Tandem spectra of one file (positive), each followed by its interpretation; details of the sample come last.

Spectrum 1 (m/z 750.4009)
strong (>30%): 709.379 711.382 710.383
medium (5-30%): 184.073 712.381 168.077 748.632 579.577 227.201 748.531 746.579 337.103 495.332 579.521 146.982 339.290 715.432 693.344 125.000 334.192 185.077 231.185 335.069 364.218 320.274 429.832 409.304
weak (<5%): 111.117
Tentative formulas, best first: C46H56NO8+, score 0.22. RT 672 s.

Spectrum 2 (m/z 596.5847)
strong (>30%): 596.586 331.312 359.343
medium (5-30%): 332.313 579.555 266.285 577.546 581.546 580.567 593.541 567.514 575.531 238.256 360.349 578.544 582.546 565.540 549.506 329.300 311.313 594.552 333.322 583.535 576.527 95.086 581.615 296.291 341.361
Tentative formulas, best first: C40H74N3+, score 0.54. Under C40H74N3+: fragments: 359.343 C24H43N2+, 331.312 C22H39N2+, 266.285 C18H36N+, 95.086 C7H11+. RT 683 s.

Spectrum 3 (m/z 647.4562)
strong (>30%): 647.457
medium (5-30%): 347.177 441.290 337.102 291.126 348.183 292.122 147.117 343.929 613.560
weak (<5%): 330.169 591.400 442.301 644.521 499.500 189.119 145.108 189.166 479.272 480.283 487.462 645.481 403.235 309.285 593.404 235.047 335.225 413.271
[M+H]+ of C42H63O3P; a weak lead is Irgafos 168, CC(C)(C)c1ccc(OP(Oc2ccc(C(C)(C)C)cc2C(C)(C)C)Oc2ccc(C(C)(C)C)cc2C(C)(C)C)c(C(C)(C)C)c1 or something close to it. RT 683 s.

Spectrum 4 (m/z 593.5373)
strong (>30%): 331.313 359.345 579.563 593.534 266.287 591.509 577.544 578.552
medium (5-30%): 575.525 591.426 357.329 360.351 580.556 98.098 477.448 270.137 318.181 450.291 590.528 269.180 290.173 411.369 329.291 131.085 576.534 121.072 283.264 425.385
Neutral losses: H2O to 575.525. Low-mass fragments fit 98.098 C6H12N+. RT 686 s.

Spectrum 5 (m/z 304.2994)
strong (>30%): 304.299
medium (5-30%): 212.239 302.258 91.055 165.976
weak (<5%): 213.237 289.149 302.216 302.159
The ion is C21H38N+. RT 689 s.

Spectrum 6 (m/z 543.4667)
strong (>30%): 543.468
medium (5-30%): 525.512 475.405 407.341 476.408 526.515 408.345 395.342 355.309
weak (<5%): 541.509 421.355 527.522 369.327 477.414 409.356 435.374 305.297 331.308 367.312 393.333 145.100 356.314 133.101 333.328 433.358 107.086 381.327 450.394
Neutral losses: C5H8 to 475.405. Low-mass fragments fit 133.101 C10H13+, 107.086 C8H11+. RT 700 s.

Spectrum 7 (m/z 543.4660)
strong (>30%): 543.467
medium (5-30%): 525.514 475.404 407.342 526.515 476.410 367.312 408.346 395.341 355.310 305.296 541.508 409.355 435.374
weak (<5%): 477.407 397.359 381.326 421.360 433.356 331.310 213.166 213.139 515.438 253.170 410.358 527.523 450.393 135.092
Neutral losses: C5H8 to 475.404. RT 702 s.

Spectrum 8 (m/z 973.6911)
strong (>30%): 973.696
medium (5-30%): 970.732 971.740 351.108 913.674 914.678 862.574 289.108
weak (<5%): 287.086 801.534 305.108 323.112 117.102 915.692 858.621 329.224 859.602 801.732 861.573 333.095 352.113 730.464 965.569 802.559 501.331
Neutral losses: C2H4O2 to 913.674. Low-mass fragments fit 117.102 C5H13N2O+. RT 719 s.

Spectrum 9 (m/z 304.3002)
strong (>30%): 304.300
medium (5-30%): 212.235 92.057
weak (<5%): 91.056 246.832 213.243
The ion is C21H38N+. A better scan would help confirm this. RT 720 s.

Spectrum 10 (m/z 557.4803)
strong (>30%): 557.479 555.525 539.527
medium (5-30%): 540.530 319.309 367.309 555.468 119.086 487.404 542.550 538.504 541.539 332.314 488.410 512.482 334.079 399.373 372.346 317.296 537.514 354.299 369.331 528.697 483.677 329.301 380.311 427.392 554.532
Low-mass fragments fit 119.086 C9H11+. RT 737 s.

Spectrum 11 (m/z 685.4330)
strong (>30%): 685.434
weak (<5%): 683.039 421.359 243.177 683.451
The ion is C42H63NaO4P+. Likely class: Organic phosphoric acids and derivatives. Another ion of the same compound would help confirm this. RT 761 s.
Annotated peaks: 685.434: precursor | 243.177: C17H23O+

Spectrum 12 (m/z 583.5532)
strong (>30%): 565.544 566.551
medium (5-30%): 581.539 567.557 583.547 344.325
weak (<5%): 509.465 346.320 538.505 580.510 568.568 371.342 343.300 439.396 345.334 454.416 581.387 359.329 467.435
Neutral losses: H2O to 565.544. Tentative formulas, best first: C39H71N2O+, score 0.68. The first would be C39H70N2O as [M+H]+. RT 771 s.

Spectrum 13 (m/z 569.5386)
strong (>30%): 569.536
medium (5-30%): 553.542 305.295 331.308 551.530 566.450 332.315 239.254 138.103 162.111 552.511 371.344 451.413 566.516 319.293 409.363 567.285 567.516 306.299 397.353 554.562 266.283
Neutral losses: NH3 to 552.511, H2O to 551.530. RT 774 s.

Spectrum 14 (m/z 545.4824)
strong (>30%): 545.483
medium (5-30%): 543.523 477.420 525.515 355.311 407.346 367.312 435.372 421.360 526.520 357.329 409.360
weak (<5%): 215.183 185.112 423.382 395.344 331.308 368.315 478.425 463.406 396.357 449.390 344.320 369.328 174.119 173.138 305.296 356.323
Neutral losses: C5H8 to 477.420. RT 800 s.

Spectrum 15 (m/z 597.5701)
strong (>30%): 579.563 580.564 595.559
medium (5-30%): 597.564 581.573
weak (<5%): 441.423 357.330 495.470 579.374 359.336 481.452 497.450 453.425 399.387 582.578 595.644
Reads as inorganic or metal-containing ion. RT 823 s.

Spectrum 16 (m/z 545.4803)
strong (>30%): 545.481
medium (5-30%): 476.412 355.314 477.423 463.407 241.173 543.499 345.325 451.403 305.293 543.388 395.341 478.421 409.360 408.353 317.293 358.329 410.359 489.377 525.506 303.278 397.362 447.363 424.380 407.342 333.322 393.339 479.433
Tentative formulas, best first: C38H61N2+, score 0.13. RT 831 s.

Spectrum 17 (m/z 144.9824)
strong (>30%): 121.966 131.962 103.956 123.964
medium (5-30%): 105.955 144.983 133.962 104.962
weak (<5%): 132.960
Reads as inorganic or metal-containing ion. RT 831 s.

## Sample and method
Source: Tunicata
MS platform: Bruker Maxis qTOF
Preparation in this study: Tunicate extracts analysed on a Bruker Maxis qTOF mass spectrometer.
Run details: setting: South Africa marine collection; method: Bruker Maxis qTOF; material: tunicate extract
Project: South African Tunicate Collection
Keywords: Tunicates
